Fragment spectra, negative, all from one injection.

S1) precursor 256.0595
m=78.9589 h=1.000 CClO2-
m=96.9695 h=0.846 CH2ClO3-
m=101.0242 h=0.376 C4H5O3-
m=59.0135 h=0.353 C2H3O2-
m=219.8460 h=0.323
m=99.0668 h=0.290
m=149.9219 h=0.274
m=100.0401 h=0.273 C4H6NO2-
m=115.9855 h=0.271
m=97.9235 h=0.247
Interpretation: Likely N-acetylglucosamine, CC(=O)NC1C(O)OC(CO)C(O)C1O or a close isomer (C8H15NO6, [M+Cl]-). A better scan would help confirm this. Estimated probability 0.77. Elutes at 51 s. CE 35.
Chance of each structure for C8H15NO6 [M+Cl]-: N-acetylglucosamine, CC(=O)NC1C(O)OC(CO)C(O)C1O 0.30 | other 0.70

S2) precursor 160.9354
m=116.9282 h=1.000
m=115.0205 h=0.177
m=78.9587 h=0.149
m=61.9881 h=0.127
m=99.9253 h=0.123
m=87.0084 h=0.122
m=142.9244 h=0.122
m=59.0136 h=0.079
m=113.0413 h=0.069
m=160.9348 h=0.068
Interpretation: Reads as inorganic or metal-containing ion. Estimated probability 0.80. The spectrum may be mixed. Elutes at 51 s. CE 35.

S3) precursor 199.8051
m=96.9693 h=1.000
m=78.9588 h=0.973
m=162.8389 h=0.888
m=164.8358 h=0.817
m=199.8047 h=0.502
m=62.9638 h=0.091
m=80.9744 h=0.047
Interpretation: Reads as inorganic or metal-containing ion. Estimated probability 0.80. Elutes at 51 s. CE 35.

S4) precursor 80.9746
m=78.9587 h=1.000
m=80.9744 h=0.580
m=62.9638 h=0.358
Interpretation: Ion formula H2O3P-; adduct and structure open. Possibly formed in the source. Elutes at 51 s. CE 35.

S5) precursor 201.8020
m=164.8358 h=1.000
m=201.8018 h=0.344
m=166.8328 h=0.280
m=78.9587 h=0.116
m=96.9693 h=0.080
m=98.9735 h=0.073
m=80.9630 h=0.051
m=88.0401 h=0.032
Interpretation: Reads as inorganic or metal-containing ion. Estimated probability 0.80. Elutes at 52 s. CE 35.

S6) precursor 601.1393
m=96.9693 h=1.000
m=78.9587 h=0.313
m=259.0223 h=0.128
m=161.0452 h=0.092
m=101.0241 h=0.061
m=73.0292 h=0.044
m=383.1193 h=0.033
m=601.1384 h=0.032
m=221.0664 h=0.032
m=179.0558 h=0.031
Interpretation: Ranked ion formulas (unconfirmed): C18H34O20P- (score 0.72, explains 100%); C29H31O10P2- (score 0.15, explains 100%); C19H30N4O16P- (score 0.12, explains 100%). If right, neutral C18H35O20P, [M-H]-. Under C18H34O20P-: fragments: 259.0223 C6H12O9P-, 161.0452 C6H9O5-, 101.0241 C4H5O3-, 96.9693 H2O4P-, 78.9587 O3P-, 73.0292 C3H5O2-. Elutes at 52 s. CE 35.

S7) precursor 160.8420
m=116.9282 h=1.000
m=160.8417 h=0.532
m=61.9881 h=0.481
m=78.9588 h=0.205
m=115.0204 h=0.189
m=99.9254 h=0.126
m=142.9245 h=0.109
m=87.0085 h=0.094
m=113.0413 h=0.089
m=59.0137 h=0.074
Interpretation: Not annotated. Elutes at 52 s. CE 35.

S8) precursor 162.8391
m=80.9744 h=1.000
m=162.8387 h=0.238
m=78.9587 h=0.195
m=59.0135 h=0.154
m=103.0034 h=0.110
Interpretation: Reads as inorganic or metal-containing ion. Estimated probability 0.80. Elutes at 52 s. CE 35.

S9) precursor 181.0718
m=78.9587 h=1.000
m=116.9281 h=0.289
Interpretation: Ion formula probably C6H13O6-. Some main peaks are unassigned, so the spectrum may be mixed. Elutes at 53 s. CE 35.

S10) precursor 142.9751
m=78.9587 h=1.000 O3P- loss of CH2O2 + H2O
m=96.9693 h=0.740 H2O4P- loss of CH2O2
Interpretation: Ion formula probably CH4O6P-. Estimated probability 0.87. Elutes at 54 s. CE 35.

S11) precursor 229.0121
m=78.9587 h=1.000 O3P-
m=96.9693 h=0.897 H2O4P-
m=138.9799 h=0.084 C2H4O5P- loss of C3H6O3
Interpretation: [M-H]- of C5H11O8P; best candidate, uncertain: Ribose-5-phosphate, O=CC(O)C(O)C(O)COP(=O)(O)O. Estimated probability 0.59. Elutes at 55 s. CE 35.
Chance of each structure for C5H11O8P [M-H]-: Ribose-5-phosphate, O=CC(O)C(O)C(O)COP(=O)(O)O 0.59 | Ribose 5-phosphate, O=P(O)(O)OCC1OC(O)C(O)C1O 0.08 | other 0.33

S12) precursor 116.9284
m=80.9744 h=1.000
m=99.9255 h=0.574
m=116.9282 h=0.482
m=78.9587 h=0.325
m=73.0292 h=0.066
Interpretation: Reads as inorganic or metal-containing ion. Estimated probability 0.80. Elutes at 55 s. CE 35.

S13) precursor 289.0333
m=96.9693 h=1.000 H2O4P-
m=78.9587 h=0.417 O3P-
m=87.0084 h=0.212 C3H3O3-
m=129.0190 h=0.050 C5H5O4-
m=199.0010 h=0.045 C4H8O7P- loss of C3H6O3
m=147.0295 h=0.040
m=289.0327 h=0.038 C7H14O10P- precursor
m=138.9798 h=0.036
m=99.0083 h=0.035
m=59.0135 h=0.034
Interpretation: [M-H]- of C7H15O10P; best candidate, uncertain: Sedoheptulose 7-phosphate, O=C(CO)C(O)C(O)C(O)C(O)COP(=O)(O)O. Class: Organooxygen compounds. Estimated probability 0.56. Elutes at 55 s. CE 35.
Chance of each structure for C7H15O10P [M-H]-: Sedoheptulose 7-phosphate, O=C(CO)C(O)C(O)C(O)C(O)COP(=O)(O)O 0.56 | O=P(O)(O)OCC1OC(O)(CO)C(O)C(O)C1O 0.05 | other 0.39

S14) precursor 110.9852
m=78.9588 h=1.000 O3P- metaphosphate
m=80.9649 h=0.049
Interpretation: [M-H]- of CH5O4P, probably Methyl dihydrogen phosphate, COP(=O)(O)O. Estimated probability 0.81. Elutes at 56 s. CE 35.
Chance of each structure for CH5O4P [M-H]-: Methyl dihydrogen phosphate, COP(=O)(O)O 0.81 | other 0.19

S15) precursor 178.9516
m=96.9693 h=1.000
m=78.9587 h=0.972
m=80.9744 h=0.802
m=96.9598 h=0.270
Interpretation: Reads as inorganic or metal-containing ion. Estimated probability 0.80. Elutes at 56 s. CE 35.

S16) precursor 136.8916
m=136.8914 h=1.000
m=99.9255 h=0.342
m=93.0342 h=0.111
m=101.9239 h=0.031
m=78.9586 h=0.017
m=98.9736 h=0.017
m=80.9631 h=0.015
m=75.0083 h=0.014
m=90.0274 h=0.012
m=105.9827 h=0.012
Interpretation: Reads as inorganic or metal-containing ion. Estimated probability 0.80. Elutes at 56 s. CE 35.

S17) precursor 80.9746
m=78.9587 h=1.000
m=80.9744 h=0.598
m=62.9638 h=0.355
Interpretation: Ion formula H2O3P-; adduct and structure open. Possibly formed in the source. Elutes at 56 s. CE 35.

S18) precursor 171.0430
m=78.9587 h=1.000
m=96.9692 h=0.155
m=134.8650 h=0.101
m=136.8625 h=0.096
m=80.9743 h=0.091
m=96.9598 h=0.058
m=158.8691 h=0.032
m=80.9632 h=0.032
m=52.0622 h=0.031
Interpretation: Reads as inorganic or metal-containing ion. Estimated probability 0.80. Elutes at 57 s. CE 35.

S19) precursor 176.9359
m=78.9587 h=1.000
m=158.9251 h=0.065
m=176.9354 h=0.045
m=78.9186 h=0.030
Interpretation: Reads as inorganic or metal-containing ion. A better scan would help confirm this. Estimated probability 0.78. Elutes at 57 s. CE 35.

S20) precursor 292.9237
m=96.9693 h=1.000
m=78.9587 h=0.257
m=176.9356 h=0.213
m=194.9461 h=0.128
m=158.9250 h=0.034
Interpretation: Reads as inorganic or metal-containing ion. Estimated probability 0.80. Elutes at 57 s. CE 35.

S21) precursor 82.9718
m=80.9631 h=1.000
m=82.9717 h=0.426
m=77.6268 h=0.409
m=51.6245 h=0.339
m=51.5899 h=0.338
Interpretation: Reads as inorganic or metal-containing ion. A better scan would help confirm this. Estimated probability 0.78. Elutes at 57 s. CE 35.

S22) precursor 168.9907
m=78.9587 h=1.000 O3P- metaphosphate
m=96.9693 h=0.727 H2O4P- dihydrogen phosphate
Interpretation: [M-H]- of C3H7O6P, probably Glyceraldehyde 3-phosphate, O=CC(O)COP(=O)(O)O. Estimated probability 0.72. Elutes at 58 s. CE 35.
Chance of each structure for C3H7O6P [M-H]-: Glyceraldehyde 3-phosphate, O=CC(O)COP(=O)(O)O 0.72 | other 0.28

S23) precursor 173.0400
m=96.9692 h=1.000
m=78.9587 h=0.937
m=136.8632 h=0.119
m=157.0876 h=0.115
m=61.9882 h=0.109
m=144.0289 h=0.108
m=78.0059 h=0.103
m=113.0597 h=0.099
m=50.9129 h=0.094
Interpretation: Reads as inorganic or metal-containing ion. Estimated probability 0.80. Elutes at 58 s. CE 35.

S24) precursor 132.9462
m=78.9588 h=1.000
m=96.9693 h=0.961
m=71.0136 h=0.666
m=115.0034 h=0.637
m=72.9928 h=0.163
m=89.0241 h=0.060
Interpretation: Reads as inorganic or metal-containing ion. Estimated probability 0.80. The spectrum may be mixed. Elutes at 59 s. CE 35.

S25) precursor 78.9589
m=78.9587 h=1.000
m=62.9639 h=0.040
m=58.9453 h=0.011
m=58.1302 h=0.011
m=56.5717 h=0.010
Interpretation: Ion formula O3P-; adduct and structure open. Possibly formed in the source. Elutes at 59 s. CE 35.

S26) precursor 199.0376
m=96.9693 h=1.000 H2O4P-
m=78.9588 h=0.885 O3P-
m=62.9638 h=0.100
m=80.9744 h=0.061 H2O3P-
m=162.8388 h=0.054
m=199.0375 h=0.051 C5H12O6P- precursor
m=164.8358 h=0.046
Interpretation: C5H12O6P-; most likely C5H13O6P as [M-H]-. No structure assigned. A better scan would help confirm this. Estimated probability 0.88. The spectrum may be mixed. Elutes at 59 s. CE 35.
Chance of each structure for C5H13O6P [M-H]-: [(2R,3S)-2,3,4-trihydroxypentyl] dihydrogen phosphite, CC(O)C(O)C(O)COP(O)O 0.09 | OCC(CO)(CO)COP(O)O 0.03 | other 0.88

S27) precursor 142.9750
m=78.9588 h=1.000 O3P- loss of CH2O2 + H2O
m=96.9693 h=0.687 H2O4P- loss of CH2O2
Interpretation: Ion formula probably CH4O6P-. Estimated probability 0.87. Elutes at 59 s. CE 35.

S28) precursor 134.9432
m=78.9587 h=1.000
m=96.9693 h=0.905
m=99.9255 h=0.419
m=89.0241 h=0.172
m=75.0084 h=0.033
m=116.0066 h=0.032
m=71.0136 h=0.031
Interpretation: Reads as inorganic or metal-containing ion. Estimated probability 0.80. The spectrum may be mixed. Elutes at 60 s. CE 35.

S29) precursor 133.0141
m=78.9588 h=1.000
m=71.0136 h=0.978 C3H3O2- loss of CH2O3
m=96.9693 h=0.939
m=115.0034 h=0.933 C4H3O4- loss of H2O
m=133.0139 h=0.277 C4H5O5- precursor
m=72.9928 h=0.234 C2HO3- loss of C2H4O2
m=89.0241 h=0.086 C3H5O3- loss of CO2
Interpretation: Ion formula C4H5O5-; adduct and structure open. Estimated probability 0.99. Elutes at 60 s. CE 35.

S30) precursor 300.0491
m=78.9587 h=1.000 O3P-
m=96.9693 h=0.904 H2O4P-
m=300.0488 h=0.081 C8H15NO9P- precursor
m=199.0008 h=0.059 C4H8O7P-
m=138.9798 h=0.041 C2H4O5P-
Interpretation: [M-H]- of C8H16NO9P; best candidate, uncertain: N-Acetyl-D-Glucosamine 6-Phosphate, CC(=O)NC1C(O)OC(COP(=O)(O)O)C(O)C1O. Class: Organooxygen compounds. Estimated probability 0.61. Elutes at 61 s. CE 35.
Chance of each structure for C8H16NO9P [M-H]-: N-Acetyl-D-Glucosamine 6-Phosphate, CC(=O)NC1C(O)OC(COP(=O)(O)O)C(O)C1O 0.61 | CC(=O)NC(C=O)C(O)C(O)C(O)COP(=O)(O)O 0.07 | other 0.32

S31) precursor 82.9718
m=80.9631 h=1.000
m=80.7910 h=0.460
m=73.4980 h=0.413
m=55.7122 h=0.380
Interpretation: Reads as inorganic or metal-containing ion. A better scan would help confirm this. Estimated probability 0.78. Elutes at 62 s. CE 35.

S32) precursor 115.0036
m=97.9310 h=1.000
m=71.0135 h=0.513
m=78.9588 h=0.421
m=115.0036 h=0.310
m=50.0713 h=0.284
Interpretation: Ion formula probably C4H3O4-. Possibly formed in the source. Elutes at 62 s. CE 35.

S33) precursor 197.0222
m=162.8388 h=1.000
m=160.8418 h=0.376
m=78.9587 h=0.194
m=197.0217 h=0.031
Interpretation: Reads as inorganic or metal-containing ion. Estimated probability 0.80. Elutes at 63 s. CE 35.

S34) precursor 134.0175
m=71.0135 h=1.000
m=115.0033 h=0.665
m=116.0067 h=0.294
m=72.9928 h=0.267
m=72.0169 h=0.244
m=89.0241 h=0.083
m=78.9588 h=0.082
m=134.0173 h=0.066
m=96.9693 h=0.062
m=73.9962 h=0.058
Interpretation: C4H5O5-; most likely C4H6O5 as [M-H]-. No structure assigned. The selected precursor is its M+1 isotope peak. Estimated probability 0.80. Elutes at 63 s. CE 35.

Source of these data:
Sample origin: Homo sapiens
Instrument: Thermo Fusion Tribrid Orbitrap
Treatment: none (non-IBD control)
Clinical group: non-IBD control
Material: colon biopsy
Sample metadata: chromatography: Reversed phase; ACQUITY UPLC CSH C18 (100 x 1 mm, 1.7 um); sample source: Biopsy
Study: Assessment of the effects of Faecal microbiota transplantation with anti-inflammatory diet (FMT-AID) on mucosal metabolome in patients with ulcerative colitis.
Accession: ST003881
